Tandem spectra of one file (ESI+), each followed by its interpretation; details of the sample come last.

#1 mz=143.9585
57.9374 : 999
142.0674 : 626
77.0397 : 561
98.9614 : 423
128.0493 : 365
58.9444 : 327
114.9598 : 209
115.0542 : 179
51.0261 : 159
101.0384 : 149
Formula: undetermined. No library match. RT = 36.6 min

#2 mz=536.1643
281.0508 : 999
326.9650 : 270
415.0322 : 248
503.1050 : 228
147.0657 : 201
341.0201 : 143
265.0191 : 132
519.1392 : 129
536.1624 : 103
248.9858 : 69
Reads as siloxane background ion. Estimated probability 0.95. RT = 36.2 min

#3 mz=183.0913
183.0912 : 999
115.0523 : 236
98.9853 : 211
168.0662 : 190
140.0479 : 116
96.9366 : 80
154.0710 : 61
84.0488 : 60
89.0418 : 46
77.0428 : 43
Best ion formula, uncertain: C12H11N2+. A better scan would help confirm this. RT = 36.6 min

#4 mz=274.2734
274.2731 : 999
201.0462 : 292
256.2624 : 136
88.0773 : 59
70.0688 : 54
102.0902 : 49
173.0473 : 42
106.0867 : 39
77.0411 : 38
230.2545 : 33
Mass differences fit H2O to 256.2624. Low-mass fragments fit 106.0867 C4H12NO2+. Formula: undetermined. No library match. RT = 36.7 min

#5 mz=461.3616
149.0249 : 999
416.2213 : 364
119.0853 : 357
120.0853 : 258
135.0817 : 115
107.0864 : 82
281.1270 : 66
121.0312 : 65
Low-mass fragments fit 135.0817 C9H11O+, 119.0853 C9H11+, 107.0864 C8H11+. Formula: undetermined. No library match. RT = 36.2 min

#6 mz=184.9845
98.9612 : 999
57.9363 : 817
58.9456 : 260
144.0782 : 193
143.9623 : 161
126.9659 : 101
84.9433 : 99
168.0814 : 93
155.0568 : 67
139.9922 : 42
Reads as inorganic or metal-containing ion. Estimated probability 0.80. RT = 36.1 min

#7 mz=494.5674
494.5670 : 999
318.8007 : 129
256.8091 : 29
Best ion formula, uncertain: C34H72N+. A better scan would help confirm this. RT = 35.7 min

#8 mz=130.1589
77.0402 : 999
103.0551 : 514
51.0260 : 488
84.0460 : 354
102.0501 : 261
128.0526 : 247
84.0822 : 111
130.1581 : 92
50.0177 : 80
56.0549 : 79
Composition C8H20N+; not identified further. Much of the strong signal is not assigned to this ion. RT = 36.3 min

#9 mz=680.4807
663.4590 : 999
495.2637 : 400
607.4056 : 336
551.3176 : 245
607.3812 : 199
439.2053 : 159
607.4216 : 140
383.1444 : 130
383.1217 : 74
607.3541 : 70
Likely Tris(2,4-di-tert-butylphenyl)phosphate, CC(C)(C)c1ccc(OP(=O)(Oc2ccc(C(C)(C)C)cc2C(C)(C)C)Oc2ccc(C(C)(C)C)cc2C(C)(C)C)c(C(C)(C)C)c1 (C42H63O4P, [M+NH4]+). Estimated probability 0.73. RT = 36.9 min.
Annotated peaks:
663.4590 = C42H64O4P+ (loss of NH3)
495.2637 = C30H40O4P+
439.2053 = C26H32O4P+
Candidates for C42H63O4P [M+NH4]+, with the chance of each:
Tris(2,4-di-tert-butylphenyl)phosphate, CC(C)(C)c1ccc(OP(=O)(Oc2ccc(C(C)(C)C)cc2C(C)(C)C)Oc2ccc(C(C)(C)C)cc2C(C)(C)C)c(C(C)(C)C)c1, p=0.73
not listed, p=0.27

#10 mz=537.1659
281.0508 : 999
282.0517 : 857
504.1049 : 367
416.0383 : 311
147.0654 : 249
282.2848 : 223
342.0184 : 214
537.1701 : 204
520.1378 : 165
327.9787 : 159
Reads as siloxane background ion. Estimated probability 0.95. RT = 36.1 min

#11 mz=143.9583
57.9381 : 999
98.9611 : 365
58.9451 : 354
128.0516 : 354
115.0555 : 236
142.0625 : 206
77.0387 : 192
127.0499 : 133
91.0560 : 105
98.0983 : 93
Formula: undetermined. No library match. RT = 36.5 min

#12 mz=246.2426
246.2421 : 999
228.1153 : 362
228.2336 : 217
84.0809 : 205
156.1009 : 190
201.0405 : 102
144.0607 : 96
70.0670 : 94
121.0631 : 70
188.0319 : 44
Composition C14H32NO2+; not identified further. RT = 36.1 min

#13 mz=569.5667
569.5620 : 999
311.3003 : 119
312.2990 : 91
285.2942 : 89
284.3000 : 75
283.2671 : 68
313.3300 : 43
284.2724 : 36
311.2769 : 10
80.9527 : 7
Best ion formula, uncertain: C36H74NO3+. The selected precursor is its M+1 isotope peak. RT = 36.0 min

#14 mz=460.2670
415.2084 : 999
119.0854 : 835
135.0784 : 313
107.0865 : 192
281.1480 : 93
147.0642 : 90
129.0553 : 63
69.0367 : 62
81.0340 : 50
Mass differences fit C2H7N to 415.2084. Low-mass fragments fit 129.0553 C6H9O3+, 119.0854 C9H11+, 107.0865 C8H11+. Formula: undetermined. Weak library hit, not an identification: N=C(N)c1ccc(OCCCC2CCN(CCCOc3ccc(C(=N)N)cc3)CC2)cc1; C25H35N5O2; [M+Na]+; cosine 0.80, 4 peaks. RT = 36.5 min

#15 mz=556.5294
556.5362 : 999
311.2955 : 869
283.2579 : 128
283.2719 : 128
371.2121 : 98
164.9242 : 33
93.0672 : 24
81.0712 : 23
Formula candidates: C34H70NO4+, score 0.17. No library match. RT = 35.3 min

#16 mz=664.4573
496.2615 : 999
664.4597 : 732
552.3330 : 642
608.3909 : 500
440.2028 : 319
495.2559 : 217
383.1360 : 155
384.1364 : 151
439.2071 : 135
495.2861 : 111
Best ion formula, uncertain: C42H64O4P+. The selected precursor is its M+1 isotope peak. RT = 36.9 min

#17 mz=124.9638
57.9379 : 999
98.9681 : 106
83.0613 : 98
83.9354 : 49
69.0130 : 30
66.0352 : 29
Reads as inorganic or metal-containing ion. A better scan would help confirm this. Estimated probability 0.73. RT = 36.5 min

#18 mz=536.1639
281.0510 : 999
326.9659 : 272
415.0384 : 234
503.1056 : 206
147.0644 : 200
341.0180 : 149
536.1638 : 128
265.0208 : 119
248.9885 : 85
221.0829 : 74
Reads as siloxane background ion. Estimated probability 0.95. RT = 36.2 min

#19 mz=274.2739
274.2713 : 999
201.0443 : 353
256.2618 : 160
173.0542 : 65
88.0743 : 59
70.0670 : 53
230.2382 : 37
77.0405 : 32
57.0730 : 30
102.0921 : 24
Low-mass fragments fit 102.0921 C5H12NO+. Formula: undetermined. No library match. RT = 36.1 min

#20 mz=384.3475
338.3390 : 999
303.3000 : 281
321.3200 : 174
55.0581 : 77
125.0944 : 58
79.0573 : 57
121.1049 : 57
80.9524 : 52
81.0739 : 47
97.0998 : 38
Best ion formula, uncertain: C23H46NO3+. A better scan would help confirm this. RT = 36.3 min

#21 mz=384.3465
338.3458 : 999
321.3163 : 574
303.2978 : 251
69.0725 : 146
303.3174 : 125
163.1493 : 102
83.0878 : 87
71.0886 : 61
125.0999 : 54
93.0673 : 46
Composition C23H46NO3+; not identified further. A better scan would help confirm this. RT = 36.1 min

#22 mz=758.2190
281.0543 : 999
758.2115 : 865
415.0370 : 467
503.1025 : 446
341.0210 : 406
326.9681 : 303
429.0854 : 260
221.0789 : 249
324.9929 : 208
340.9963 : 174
Reads as siloxane background ion. Estimated probability 0.95. RT = 36.7 min

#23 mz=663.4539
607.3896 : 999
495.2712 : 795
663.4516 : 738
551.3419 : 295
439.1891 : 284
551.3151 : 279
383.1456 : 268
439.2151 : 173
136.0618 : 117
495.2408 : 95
Likely formula C42H63O4P ([M+H]+, ion C42H64O4P+). RT = 36.9 min

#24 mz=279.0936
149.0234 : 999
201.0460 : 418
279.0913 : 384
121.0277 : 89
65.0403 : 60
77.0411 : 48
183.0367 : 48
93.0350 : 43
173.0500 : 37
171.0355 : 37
Composition C18H16OP+; not identified further. Much of the strong signal is not assigned to this ion. RT = 36.7 min

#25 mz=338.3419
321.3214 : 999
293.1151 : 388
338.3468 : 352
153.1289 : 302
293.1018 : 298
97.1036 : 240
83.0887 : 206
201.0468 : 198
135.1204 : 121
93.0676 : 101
Composition C22H44NO+; not identified further. Much of the strong signal is not assigned to this ion. RT = 36.1 min

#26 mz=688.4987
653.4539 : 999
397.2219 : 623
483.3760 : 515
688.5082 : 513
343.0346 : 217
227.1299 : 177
Composition C37H70NO10+; not identified further. A better scan would help confirm this. RT = 35.5 min

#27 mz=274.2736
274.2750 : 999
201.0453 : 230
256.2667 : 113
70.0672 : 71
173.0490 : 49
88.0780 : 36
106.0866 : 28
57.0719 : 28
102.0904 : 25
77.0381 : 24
Likely formula C16H32O2 ([M+NH4]+, ion C16H36NO2+). RT = 36.5 min

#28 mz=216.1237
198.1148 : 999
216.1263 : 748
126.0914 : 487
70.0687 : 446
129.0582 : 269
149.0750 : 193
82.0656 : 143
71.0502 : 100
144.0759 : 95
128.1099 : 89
Best ion formula, uncertain: C10H18NO4+. This spectrum alone may not be enough to confirm it. RT = 36.7 min

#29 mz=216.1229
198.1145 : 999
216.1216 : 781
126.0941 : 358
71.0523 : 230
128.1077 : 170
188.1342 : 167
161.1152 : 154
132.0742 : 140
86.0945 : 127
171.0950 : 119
Best ion formula, uncertain: C10H18NO4+. A better scan would help confirm this. RT = 36.3 min

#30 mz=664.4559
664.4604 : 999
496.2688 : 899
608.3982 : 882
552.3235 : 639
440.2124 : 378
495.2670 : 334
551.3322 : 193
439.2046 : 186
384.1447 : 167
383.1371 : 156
Composition C42H64O4P+; not identified further. The selected precursor is its M+1 isotope peak. RT = 37.0 min

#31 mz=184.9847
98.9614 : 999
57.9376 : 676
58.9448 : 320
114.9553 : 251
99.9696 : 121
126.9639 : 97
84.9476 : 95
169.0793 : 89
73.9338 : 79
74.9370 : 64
Reads as inorganic or metal-containing ion. Estimated probability 0.80. RT = 36.6 min

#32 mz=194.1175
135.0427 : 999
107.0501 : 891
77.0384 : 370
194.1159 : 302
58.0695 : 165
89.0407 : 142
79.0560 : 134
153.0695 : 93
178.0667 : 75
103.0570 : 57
Best ion formula, uncertain: C11H16NO2+. This spectrum alone may not be enough to confirm it. RT = 36.6 min

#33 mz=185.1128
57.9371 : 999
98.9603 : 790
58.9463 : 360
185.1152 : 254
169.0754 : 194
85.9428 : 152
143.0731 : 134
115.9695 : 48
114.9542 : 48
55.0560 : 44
Reads as inorganic or metal-containing ion. Estimated probability 0.80. RT = 36.6 min

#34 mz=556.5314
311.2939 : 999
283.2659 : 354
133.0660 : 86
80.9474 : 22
Likely FAHFA 34:0, CCCCCCCCCCCCCCCC(=O)OC(CCCCCCCCC)CCCCCCCC(=O)O or a close isomer (C34H66O4, [M+NH4]+). Class: Fatty Acyls. Estimated probability 0.70. RT = 35.2 min.
Annotated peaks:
311.2939 = C20H39O2+
133.0660 = C9H9O+

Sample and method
Source given for the study: vinegar
MS platform: Agilent 5977B,  TripleTOF5600
Material: commercial vinegar
Data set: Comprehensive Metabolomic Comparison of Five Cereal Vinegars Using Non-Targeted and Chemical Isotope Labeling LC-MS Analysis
